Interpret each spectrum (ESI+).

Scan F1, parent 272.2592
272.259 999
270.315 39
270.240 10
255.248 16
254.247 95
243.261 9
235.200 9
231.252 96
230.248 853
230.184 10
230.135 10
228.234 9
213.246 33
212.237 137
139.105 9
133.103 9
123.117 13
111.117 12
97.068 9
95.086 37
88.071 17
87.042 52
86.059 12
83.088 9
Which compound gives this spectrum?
Losses from the precursor: H2O to 254.247, C2H2O to 230.248, C2H4O2 to 212.237. No confident formula. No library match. RT 4.8 min.

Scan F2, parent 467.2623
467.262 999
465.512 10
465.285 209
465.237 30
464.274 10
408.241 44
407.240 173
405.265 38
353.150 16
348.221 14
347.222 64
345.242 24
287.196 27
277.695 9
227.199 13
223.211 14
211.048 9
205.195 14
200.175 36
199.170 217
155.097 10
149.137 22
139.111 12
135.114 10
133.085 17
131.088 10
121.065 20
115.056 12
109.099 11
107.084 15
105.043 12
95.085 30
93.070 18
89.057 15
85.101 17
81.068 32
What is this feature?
Ion formula probably C23H40NaO8+. This scan alone may not settle the call. RT 4.8 min.

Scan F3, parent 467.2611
467.261 999 C23H40NaO8+ precursor
465.279 120
464.267 14
408.243 27
407.238 149 C21H36NaO6+ loss of C2H4O2
405.256 20 C22H38NaO5+ loss of CH2O3
404.245 7
353.160 6
348.228 14
347.217 45
287.242 5
205.194 15 C15H25+
200.173 25
199.168 178 C12H23O2+
151.116 6
149.132 13 C11H17+
135.117 8 C10H15+
133.087 8
121.100 9 C9H13+
109.100 13 C8H13+
107.084 6
95.085 21 C7H11+
93.067 7
81.070 18 C6H9+
79.054 6
What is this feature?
Ion C23H40NaO8+, likely [M+Na]+ of C23H40O8; structure open. RT 4.8 min.

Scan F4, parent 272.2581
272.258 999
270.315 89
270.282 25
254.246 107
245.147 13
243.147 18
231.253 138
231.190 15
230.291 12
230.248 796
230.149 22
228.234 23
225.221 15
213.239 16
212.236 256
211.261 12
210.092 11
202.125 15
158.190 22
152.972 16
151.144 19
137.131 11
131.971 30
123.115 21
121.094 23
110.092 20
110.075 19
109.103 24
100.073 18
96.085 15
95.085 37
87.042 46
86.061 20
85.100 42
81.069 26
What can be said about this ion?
The ion is C16H34NO2+. This scan alone may not settle the call. RT 4.8 min.

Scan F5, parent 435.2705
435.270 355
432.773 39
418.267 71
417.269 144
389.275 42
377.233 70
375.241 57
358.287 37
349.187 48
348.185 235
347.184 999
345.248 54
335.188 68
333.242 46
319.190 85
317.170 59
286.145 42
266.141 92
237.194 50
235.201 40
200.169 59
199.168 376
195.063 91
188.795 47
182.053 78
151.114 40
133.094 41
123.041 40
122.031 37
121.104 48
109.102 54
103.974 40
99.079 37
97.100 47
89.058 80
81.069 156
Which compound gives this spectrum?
By mass alone: 89.058 C4H9O2+, 81.069 C6H9+. No confident formula. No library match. RT 4.9 min.

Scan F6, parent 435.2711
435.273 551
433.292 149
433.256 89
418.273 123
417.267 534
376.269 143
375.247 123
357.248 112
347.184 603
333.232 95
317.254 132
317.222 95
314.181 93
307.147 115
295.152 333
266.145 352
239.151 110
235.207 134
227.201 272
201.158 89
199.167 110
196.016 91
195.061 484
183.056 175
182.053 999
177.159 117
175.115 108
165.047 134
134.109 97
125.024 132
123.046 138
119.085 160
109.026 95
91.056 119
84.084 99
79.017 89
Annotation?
Losses from the precursor: C2H4O2 to 375.247. By mass alone: 119.085 C9H11+, 79.017 C5H3O+. No confident formula. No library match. RT 4.9 min.

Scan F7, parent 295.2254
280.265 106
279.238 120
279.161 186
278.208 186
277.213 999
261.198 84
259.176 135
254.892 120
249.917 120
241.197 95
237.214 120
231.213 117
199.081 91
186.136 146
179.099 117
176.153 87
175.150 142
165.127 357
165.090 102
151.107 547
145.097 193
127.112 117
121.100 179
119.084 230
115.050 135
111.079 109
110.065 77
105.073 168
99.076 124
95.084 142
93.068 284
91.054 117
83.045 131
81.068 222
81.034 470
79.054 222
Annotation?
The ion is C18H31O3+. RT 4.9 min.

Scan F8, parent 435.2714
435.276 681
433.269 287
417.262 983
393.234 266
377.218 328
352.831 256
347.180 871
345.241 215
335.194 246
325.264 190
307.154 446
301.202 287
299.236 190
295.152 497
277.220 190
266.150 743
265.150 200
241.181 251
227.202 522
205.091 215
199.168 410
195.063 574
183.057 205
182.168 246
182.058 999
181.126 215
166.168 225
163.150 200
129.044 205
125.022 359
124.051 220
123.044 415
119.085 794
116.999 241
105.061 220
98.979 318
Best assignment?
By mass alone: 129.044 C8H5N2+, 119.085 C9H11+. No confident formula. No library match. RT 4.9 min.

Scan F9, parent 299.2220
297.242 233
284.184 76
282.278 92
281.241 85
281.043 79
276.261 105
257.249 138
255.226 92
240.270 89
239.241 174
239.199 79 C15H27O2+ loss of C2H4O2
237.026 82
234.900 131
195.125 148
192.904 115
179.183 503
177.088 108
171.080 122
158.903 89
139.144 122
137.132 184 C10H17+
135.119 95
123.117 513 C9H15+
121.098 131
112.081 82
111.122 118
110.970 62
110.106 108
109.101 999 C8H13+
97.105 82
95.085 792 C7H11+
89.057 118
83.086 266 C6H11+
82.075 174
81.070 427 C6H9+
79.054 135 C6H7+
What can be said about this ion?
Ion formula probably C17H31O4+. RT 4.9 min.

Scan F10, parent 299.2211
297.248 145
297.104 63
282.276 529
268.856 102
263.227 71
257.241 235
254.247 106
252.271 90
251.912 78
228.888 125
211.199 67
203.005 106
193.193 149 C14H25+
179.179 599 C13H23+
177.043 121
170.081 102
164.159 219
161.129 121
141.092 86
137.129 121
136.115 86
133.915 51
133.098 321
125.094 235
124.116 176
123.117 999 C9H15+
121.164 55
119.087 86
111.116 223 C8H15+
109.101 772 C8H13+
99.118 129
95.085 760 C7H11+
85.063 294 C5H9O+
84.087 114
83.086 227 C6H11+
81.068 889
What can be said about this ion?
Ion C17H31O4+, likely [M+H]+ of C17H30O4; structure open. RT 4.9 min.

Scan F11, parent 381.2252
381.224 999 C19H34NaO6+ precursor
379.242 263
360.220 36
321.239 36
321.203 175
319.220 78
301.248 51
263.232 41 C16H32NaO+
261.213 37
261.182 62
245.227 44
227.199 76 C14H27O2+
225.056 28
203.029 30
202.113 36
201.127 32 C14H17O+
179.177 59
177.128 37
148.087 35 C10H12O+•
145.104 69
145.026 53 C9H5O2+
137.131 103 C10H17+
137.091 30
135.115 40
133.085 81 C6H13O3+
131.086 27
123.115 27 C9H15+
109.097 71
107.084 35 C8H11+
104.062 43 C8H8+•
97.100 29 C7H13+
95.083 70
93.069 97 C7H9+
87.041 59
85.104 43
81.068 38 C6H9+
What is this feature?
Ion C19H34NaO6+, likely [M+Na]+ of C19H34O6; structure open. This scan alone may not settle the call. RT 5.0 min.

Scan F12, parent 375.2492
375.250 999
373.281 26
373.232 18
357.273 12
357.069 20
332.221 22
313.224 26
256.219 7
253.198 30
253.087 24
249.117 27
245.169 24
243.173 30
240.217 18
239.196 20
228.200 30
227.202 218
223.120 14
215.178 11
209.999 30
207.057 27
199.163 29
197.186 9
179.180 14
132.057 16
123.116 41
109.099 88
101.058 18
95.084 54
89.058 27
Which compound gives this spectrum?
By mass alone: 123.116 C9H15+, 95.084 C7H11+. No confident formula. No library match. RT 5.3 min.

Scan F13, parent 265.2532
265.252 999 C18H33O+ precursor
248.225 30
247.242 618
227.272 41
208.131 33
191.177 43 C14H23+ loss of C4H10O
178.165 29
177.164 77 C13H21+ loss of C5H12O
165.166 83
164.150 29
163.148 45 C12H19+
160.079 27
153.130 45
151.151 36
149.131 111 C11H17+
139.147 34 C10H19+
139.112 52
135.116 98 C10H15+
125.132 50 C9H17+
125.095 69 C8H13O+
123.114 168
123.095 38
121.100 91 C9H13+
111.115 59
109.101 215 C8H13+
107.083 92
99.081 56
98.065 30
97.099 83 C7H13+
95.085 285 C7H11+
93.068 34 C7H9+
85.102 27 C6H13+
84.087 60
83.085 141 C6H11+
81.071 153
79.053 36 C6H7+
Which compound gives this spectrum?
The ion is C18H33O+. RT 5.3 min.

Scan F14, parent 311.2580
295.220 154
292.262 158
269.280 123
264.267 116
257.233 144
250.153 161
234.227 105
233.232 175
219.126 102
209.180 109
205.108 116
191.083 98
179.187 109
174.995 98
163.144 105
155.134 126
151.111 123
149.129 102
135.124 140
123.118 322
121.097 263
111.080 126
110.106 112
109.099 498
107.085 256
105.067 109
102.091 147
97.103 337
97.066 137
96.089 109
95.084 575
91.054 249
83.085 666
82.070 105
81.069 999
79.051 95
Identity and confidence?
The ion is C19H35O3+. Some main peaks are unassigned, so the spectrum may be mixed. RT 5.3 min.

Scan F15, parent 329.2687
329.273 68
327.322 64
310.307 173
286.280 70
281.883 61
251.231 209
249.219 46 C17H29O+ loss of C2H8O3
233.224 163 C17H29+ loss of C2H8O4
213.129 120
202.100 50
187.116 73
177.146 46 C9H21O3+
163.150 89
160.954 73
151.149 64
150.137 45
149.130 102
143.081 63
137.130 64
136.953 66
136.123 61
135.115 284 C10H15+
125.097 66
123.117 299 C9H15+
121.104 215
115.075 79 C6H11O2+
111.114 71
109.099 495 C8H13+
96.087 118
95.085 820 C7H11+
93.066 118
84.084 88
83.086 193 C6H11+
82.075 59
81.069 999 C6H9+
79.052 152
Best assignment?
Tentatively Avocadene 1-acetate, C=CCCCCCCCCCCCC(O)CC(O)COC(C)=O or a related isomer (C19H36O4, [M+H]+). Class: Fatty Acyls. RT 5.3 min.
Structure candidates for C19H36O4 [M+H]+, most likely first: Avocadene 1-acetate, C=CCCCCCCCCCCCC(O)CC(O)COC(C)=O (0.64) | [(3R,5R)-1,3-dihydroxyheptadec-16-en-5-yl] acetate, C=CCCCCCCCCCCC(CC(O)CCO)OC(C)=O (0.07) | 3,5-dihydroxyheptadec-16-enyl acetate, C=CCCCCCCCCCCC(O)CC(O)CCOC(C)=O (0.05) | 1,5-dihydroxyheptadec-16-en-3-yl acetate, C=CCCCCCCCCCCC(O)CC(CCO)OC(C)=O (0.04) | not listed (0.20)

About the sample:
Organism: Homo sapiens
MS platform: maXis
Sample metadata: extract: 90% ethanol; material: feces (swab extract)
Study: AMG 500 09202016
